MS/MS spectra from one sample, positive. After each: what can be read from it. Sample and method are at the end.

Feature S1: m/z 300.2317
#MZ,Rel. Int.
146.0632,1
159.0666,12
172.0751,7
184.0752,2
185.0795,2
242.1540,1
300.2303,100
Ion C20H30NO+, likely [M+H]+ of C20H29NO; structure open. Likely class: Quinolines and derivatives. A better scan would help confirm this. Elutes at 7.0 min.
Ranked candidates for C20H29NO [M+H]+: 1-methyl-2-n-decylquinolin-4(1h)-one, CCCCCCCCCCc1cc(=O)c2ccccc2n1C 0.30; 2-Undecyl-4(1H)-quinolinone, CCCCCCCCCCCc1cc(=O)c2ccccc2[nH]1 0.29; CCCCCCCCCCc1cc(OC)c2ccccc2n1 0.06; something else 0.35
Peak formulas, by exact mass: m/z 300.2303 precursor; m/z 242.1540 C16H20NO+ loss of C4H10; m/z 172.0751 C11H10NO+; m/z 159.0666 C10H9NO+•

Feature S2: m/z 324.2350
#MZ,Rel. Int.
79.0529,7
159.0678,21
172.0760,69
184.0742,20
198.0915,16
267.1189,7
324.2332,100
Tentative formulas, best first: C19H34NOS+ (score 0.54, explains 48%). If right, neutral C19H33NOS, [M+H]+. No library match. Elutes at 7.3 min.

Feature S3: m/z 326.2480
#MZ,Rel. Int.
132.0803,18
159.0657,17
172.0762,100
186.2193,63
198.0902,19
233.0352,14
Ion formula probably C22H32NO+. Elutes at 7.4 min.
Ranked candidates for C22H31NO [M+H]+: 2-[(Z)-dodec-5-enyl]-1-methylquinolin-4-one, CCCCCCC=CCCCCc1cc(=O)c2ccccc2n1C 0.22; 2-[(Z)-dodec-3-enyl]-1-methylquinolin-4-one, CCCCCCCCC=CCCc1cc(=O)c2ccccc2n1C 0.05; something else 0.73
Peak formulas, by exact mass: m/z 198.0902 C13H12NO+; m/z 172.0762 C11H10NO+; m/z 132.0803 C9H10N+

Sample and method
Sample origin: Pseudomonas aeruginosa
Mass spectrometer: impact HD
Preparation in this study: Cultures in SCFM2 at 37 C for 48 h, extracted with ethyl acetate/methanol, dried, resuspended in methanol. Kinetex C18 UPLC, water-acetonitrile gradient with formic acid, Bruker Maxis II qTOF, positive ion data-dependent MS/MS.
Time: 48 h
Medium: dialyzed mucin SCFM2 artificial sputum medium
Strain: SH1B (clinical isolate)
Material: culture in artificial sputum medium
Study: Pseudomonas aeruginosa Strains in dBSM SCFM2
